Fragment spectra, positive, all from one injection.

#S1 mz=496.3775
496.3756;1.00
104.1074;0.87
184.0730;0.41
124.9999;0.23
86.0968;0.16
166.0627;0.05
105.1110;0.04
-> Probably LPC O-17:0, C25H54NO6P, as [M+H]+. Estimated probability 0.80. RT 10.9 min.
Annotated peaks: 86.0968 C5H12N+; 104.1074 C5H14NO+; 124.9999 C2H6O4P+; 166.0627 C5H13NO3P+; 184.0730 C5H15NO4P+; 496.3756 precursor

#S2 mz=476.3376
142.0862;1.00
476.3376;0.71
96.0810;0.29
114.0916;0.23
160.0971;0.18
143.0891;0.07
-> Ion formula C28H46NO5+; adduct and structure open. A better scan would help confirm this. Estimated probability 0.90. RT 10.5 min.
Annotated peaks: 96.0810 C6H10N+; 114.0916 C6H12NO+; 142.0862 C7H12NO2+; 160.0971 C7H14NO3+; 476.3376 precursor

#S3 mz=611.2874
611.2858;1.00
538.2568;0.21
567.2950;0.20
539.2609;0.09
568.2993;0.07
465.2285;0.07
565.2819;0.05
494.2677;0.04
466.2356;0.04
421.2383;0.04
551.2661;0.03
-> Likely formula C35H38N4O6 ([M+H]+, ion C35H39N4O6+). Class: Tetrapyrroles and derivatives. A better scan would help confirm this. Estimated probability 0.89. RT 10.6 min.
Annotated peaks: 466.2356 C26H32N3O5+; 538.2568 C32H34N4O4+•; 551.2661 C33H35N4O4+ (C2H4O2 lost); 565.2819 C34H37N4O4+ (CH2O2 lost); 567.2950 C34H39N4O4+ (CO2 lost); 611.2858 precursor

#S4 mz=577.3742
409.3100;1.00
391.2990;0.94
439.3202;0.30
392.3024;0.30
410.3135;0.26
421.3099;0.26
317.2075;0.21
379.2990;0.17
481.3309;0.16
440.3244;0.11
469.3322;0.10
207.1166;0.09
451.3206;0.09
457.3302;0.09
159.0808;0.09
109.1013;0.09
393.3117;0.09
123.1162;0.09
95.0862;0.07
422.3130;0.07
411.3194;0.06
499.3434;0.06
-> Likely formula C33H52O8 ([M+H]+, ion C33H53O8+). Some main peaks are unassigned, so the spectrum may be mixed. RT 10.6 min.

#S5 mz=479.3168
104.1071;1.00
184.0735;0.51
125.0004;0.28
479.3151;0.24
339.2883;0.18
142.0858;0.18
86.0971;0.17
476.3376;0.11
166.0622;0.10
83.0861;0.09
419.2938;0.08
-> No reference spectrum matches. No confident formula. Low-mass fragments fit 104.1071 C5H14NO+, 86.0971 C5H12N+, 83.0861 C6H11+. Often a marker: 104.1071 (choline); isomers are possible. RT 10.4 min.

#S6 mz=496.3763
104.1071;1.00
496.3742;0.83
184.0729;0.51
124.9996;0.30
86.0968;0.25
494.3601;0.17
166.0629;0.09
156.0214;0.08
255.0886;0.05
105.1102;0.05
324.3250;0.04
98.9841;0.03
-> Probably LPC O-17:0, C25H54NO6P, as [M+H]+. Estimated probability 0.78. RT 11.3 min.
Annotated peaks: 86.0968 C5H12N+; 104.1071 C5H14NO+; 124.9996 C2H6O4P+; 166.0629 C5H13NO3P+; 184.0729 C5H15NO4P+; 496.3742 precursor

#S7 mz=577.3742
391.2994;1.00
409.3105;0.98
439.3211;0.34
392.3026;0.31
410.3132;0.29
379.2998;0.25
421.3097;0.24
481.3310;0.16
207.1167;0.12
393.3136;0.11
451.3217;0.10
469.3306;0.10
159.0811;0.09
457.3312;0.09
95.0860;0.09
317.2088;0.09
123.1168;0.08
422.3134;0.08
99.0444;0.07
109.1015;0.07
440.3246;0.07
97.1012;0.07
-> Likely formula C33H52O8 ([M+H]+, ion C33H53O8+). RT 10.6 min.

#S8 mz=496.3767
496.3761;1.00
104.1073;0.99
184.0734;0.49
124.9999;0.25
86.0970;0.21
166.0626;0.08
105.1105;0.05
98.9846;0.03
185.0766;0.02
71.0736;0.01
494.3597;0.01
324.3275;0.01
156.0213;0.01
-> Probably LPC O-17:0, C25H54NO6P, as [M+H]+. Estimated probability 0.79. RT 11.4 min.
Annotated peaks: 86.0970 C5H12N+; 104.1073 C5H14NO+; 124.9999 C2H6O4P+; 166.0626 C5H13NO3P+; 184.0734 C5H15NO4P+; 496.3761 precursor

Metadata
Organism: Verongula (sponge)
Study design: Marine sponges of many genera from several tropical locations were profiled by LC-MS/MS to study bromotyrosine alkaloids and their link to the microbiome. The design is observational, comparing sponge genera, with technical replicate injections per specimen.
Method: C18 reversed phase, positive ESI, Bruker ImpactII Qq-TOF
Material: frozen sponge tissue
Extract: dichloromethane-methanol (1:1)
Title: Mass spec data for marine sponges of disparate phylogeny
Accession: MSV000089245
